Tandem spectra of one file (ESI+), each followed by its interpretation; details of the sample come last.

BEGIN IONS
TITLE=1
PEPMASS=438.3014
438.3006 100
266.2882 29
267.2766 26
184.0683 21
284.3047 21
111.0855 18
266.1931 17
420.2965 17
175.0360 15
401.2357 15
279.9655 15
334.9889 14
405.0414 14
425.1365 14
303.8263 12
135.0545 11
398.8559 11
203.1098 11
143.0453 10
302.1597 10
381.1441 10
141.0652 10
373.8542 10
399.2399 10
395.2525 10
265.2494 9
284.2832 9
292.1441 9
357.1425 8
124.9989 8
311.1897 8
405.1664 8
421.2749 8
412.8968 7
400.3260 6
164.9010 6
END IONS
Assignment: Neutral losses: NH3 to 421.2749. Low-mass fragments fit 141.0652 C6H9N2O2+. No confident formula. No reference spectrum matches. Elutes at 4.6 min.

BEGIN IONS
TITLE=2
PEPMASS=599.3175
339.2890 100 C21H39O3+
340.2879 25
581.3076 15 C27H50O11P+ loss of H2O
596.2964 14
582.3117 14
596.9277 11
485.2646 10 C25H42O7P+
104.1068 8
544.3368 8
184.0730 8
339.2390 8
481.8080 8
341.2903 8
466.6689 7
563.3031 7
597.2800 7
308.0896 7
410.3021 6
577.8143 6
583.8157 6
425.7688 6
588.0139 6
248.8684 6
588.7833 6
280.9072 6
457.7274 6
216.1564 5
266.2582 5
321.1574 5
597.1362 5
161.9135 5
310.9622 5
296.1116 5
477.2723 5
402.6703 5
258.0433 5
END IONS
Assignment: Tentatively the lipid LPI 18:1 (C27H51O12P, [M+H]+). A better scan would help confirm this. Estimated probability 0.68. Elutes at 4.6 min.

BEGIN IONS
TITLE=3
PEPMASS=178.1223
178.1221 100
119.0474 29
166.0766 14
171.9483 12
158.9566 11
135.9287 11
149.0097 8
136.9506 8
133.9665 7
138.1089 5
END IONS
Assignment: Best ion formula, uncertain: C11H16NO+. Elutes at 4.8 min.

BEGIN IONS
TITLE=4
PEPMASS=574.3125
572.3709 100
184.0724 81 C5H15NO4P+
389.3021 39 C25H41O3+
106.0484 19
315.2712 16
173.0204 15 C3H10O6P+
390.3122 13 C21H45NO3P+
97.9698 9
557.2991 8
201.1712 7
473.1762 7
507.4912 7
131.0851 7 C10H11+
104.1073 7 C5H14NO+
185.0728 7
316.2601 7
559.2642 7
88.0438 7
430.2500 7 C25H37NO3P+
556.3225 6
391.3134 6
75.0428 6
93.0675 6
131.0024 5
350.1129 5
318.1868 5
335.2767 5 C18H39O5+
98.9845 5 H4O4P+
149.0916 5
180.9068 5
258.1136 5
226.0617 5 C10H13NO3P+
521.2153 5
364.2632 5 C25H34NO+
571.2168 5
226.0446 4
END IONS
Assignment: Ion formula C28H49NO9P+; adduct and structure open. Class: Glycerophospholipids. Estimated probability 1.00. Elutes at 4.8 min.

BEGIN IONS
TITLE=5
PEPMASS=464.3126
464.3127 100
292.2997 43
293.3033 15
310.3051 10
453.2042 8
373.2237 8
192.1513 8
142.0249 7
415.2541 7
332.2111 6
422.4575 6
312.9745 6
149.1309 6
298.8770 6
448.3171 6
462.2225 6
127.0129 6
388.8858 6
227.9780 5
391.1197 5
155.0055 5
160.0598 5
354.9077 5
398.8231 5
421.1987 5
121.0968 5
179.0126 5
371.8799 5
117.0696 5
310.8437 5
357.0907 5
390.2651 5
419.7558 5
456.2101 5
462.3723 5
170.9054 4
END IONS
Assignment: Best ion formula, uncertain: C23H47NO6P+. Elutes at 4.8 min.

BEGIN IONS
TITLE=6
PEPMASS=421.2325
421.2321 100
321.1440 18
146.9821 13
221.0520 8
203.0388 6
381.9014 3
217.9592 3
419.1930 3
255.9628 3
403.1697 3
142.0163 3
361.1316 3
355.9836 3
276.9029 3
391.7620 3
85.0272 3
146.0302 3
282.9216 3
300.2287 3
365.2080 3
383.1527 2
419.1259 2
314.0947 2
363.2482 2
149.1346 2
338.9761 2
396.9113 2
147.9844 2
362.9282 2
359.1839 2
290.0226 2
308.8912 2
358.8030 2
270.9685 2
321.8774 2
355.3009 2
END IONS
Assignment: [M+Na]+ of C18H39O7P; best candidate, uncertain: Tri(butoxyethyl)phosphate, CCCCOCCOP(=O)(OCCOCCCC)OCCOCCCC. Elutes at 4.8 min.

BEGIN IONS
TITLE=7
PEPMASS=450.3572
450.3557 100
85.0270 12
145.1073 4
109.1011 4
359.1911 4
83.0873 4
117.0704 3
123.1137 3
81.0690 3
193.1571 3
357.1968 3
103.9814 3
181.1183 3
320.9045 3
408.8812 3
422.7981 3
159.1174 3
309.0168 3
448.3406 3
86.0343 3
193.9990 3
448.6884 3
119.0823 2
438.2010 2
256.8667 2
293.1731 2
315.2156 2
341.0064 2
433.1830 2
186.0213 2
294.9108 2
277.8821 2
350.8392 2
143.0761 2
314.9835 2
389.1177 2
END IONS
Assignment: Best ion formula, uncertain: C27H48NO4+. Elutes at 4.8 min.

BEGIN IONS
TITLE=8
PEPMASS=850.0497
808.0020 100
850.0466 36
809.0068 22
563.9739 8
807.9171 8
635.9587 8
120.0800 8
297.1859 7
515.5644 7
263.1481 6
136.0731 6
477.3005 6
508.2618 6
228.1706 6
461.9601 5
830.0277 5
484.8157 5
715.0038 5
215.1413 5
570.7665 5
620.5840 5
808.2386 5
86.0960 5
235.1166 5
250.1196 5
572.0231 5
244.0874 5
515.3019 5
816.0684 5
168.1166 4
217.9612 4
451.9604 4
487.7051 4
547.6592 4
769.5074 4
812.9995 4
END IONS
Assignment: Neutral losses: C3H6 to 808.0020. Low-mass fragments fit 120.0800 C8H10N+. No confident formula. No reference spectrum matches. Elutes at 4.9 min.

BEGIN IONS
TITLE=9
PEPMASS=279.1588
149.0225 100 C8H5O3+
205.0860 13 C12H13O3+ loss of C4H10O
151.0297 10
255.1261 10
167.0318 8
221.1109 7
154.9438 5
224.0990 5
150.0269 5
145.0184 4
192.7836 4
206.0965 4
252.0421 4
256.9660 4
160.9891 4
180.9736 3
223.1508 3
END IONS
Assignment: C16H23O4+; most likely C16H22O4 as [M+H]+. No structure assigned. Class: Benzene and substituted derivatives. Estimated probability 0.89. Elutes at 5.0 min.
Structure candidates for C16H22O4 [M+H]+, most likely first: Dibutyl phthalate, CCCCOC(=O)c1ccccc1C(=O)OCCCC, p=0.29; Diisobutyl phthalate, CC(C)COC(=O)c1ccccc1C(=O)OCC(C)C, p=0.08; Octyl hydrogen phthalate, CCCCCCCCOC(=O)c1ccccc1C(=O)O, p=0.04; something else, p=0.59

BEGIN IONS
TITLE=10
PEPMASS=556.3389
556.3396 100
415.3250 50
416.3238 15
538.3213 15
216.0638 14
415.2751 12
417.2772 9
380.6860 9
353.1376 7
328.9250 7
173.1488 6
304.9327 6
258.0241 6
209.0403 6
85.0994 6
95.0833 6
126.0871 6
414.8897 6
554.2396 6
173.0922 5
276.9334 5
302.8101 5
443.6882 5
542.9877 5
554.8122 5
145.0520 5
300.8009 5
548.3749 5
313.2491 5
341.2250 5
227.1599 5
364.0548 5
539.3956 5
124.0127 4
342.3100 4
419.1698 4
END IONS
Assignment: Best ion formula, uncertain: C29H51NO7P+. Elutes at 5.1 min.

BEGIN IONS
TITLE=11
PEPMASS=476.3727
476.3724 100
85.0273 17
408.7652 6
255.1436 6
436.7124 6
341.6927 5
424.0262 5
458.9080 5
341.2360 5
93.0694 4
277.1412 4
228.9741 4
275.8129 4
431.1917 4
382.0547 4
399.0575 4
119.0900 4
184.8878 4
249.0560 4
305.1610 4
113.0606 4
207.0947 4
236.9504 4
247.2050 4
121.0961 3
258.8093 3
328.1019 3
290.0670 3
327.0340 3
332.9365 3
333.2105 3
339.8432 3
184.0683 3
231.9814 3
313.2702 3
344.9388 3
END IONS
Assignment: Best ion formula, uncertain: C29H50NO4+. Elutes at 5.2 min.

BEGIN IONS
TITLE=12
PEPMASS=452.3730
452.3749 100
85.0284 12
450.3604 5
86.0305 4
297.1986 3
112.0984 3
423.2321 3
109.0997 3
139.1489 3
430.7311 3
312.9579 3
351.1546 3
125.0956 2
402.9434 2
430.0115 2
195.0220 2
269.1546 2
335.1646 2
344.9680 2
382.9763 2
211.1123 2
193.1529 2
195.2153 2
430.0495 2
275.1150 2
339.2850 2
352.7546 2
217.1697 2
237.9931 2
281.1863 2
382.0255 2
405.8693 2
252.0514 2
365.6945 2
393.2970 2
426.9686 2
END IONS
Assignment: Neutral losses: C3H9N to 393.2970. Low-mass fragments fit 85.0284 C4H5O2+. No confident formula. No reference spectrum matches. Elutes at 5.4 min.

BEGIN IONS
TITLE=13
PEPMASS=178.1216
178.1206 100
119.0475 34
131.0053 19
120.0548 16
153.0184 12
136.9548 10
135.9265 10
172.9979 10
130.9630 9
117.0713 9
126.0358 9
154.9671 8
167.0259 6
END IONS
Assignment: Ion formula C11H16NO+; adduct and structure open. A better scan would help confirm this. Elutes at 5.4 min.

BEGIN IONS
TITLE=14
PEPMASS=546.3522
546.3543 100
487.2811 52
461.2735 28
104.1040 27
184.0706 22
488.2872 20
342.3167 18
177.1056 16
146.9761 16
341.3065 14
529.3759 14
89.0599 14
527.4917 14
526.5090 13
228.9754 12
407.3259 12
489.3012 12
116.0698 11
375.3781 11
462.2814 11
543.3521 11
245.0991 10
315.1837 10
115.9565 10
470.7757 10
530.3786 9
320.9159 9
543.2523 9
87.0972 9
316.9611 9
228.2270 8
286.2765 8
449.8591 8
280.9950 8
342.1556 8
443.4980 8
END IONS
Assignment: Best ion formula, uncertain: C26H54NNaO7P+. Elutes at 5.4 min.

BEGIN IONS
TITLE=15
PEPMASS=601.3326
341.3030 100 C21H41O3+
583.3254 32
155.0141 13
565.3112 9 C27H50O10P+ loss of 2 H2O
342.2990 9
421.2762 8 C21H41O8+
497.7849 7
524.8732 7
358.7626 7
507.7692 6
104.1055 6
418.9116 6
440.0859 6
342.3842 6
581.9799 6
343.3173 6
231.1048 5
309.0921 5 C8H22O10P+
81.0696 5 C6H9+
458.0231 5
153.1662 5
556.8343 5
198.8335 5
109.0901 4
344.7065 4
406.0122 4
584.3374 4
86.0988 4
187.0481 4
242.9644 4
266.9017 4
300.8724 4
318.0651 4
388.9166 4
563.0999 4
599.3138 4
END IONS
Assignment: Probably LPI 18:0, C27H53O12P, as [M+H]+. Estimated probability 0.75. Elutes at 5.4 min.

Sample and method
Organism: Mus musculus
MS platform: Bruker impact HD (Q-TOF)
Time: embryonic day 15.5
Title: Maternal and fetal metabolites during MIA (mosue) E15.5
Keywords: pregnancy, microbiome, fetomaternal, E15.5
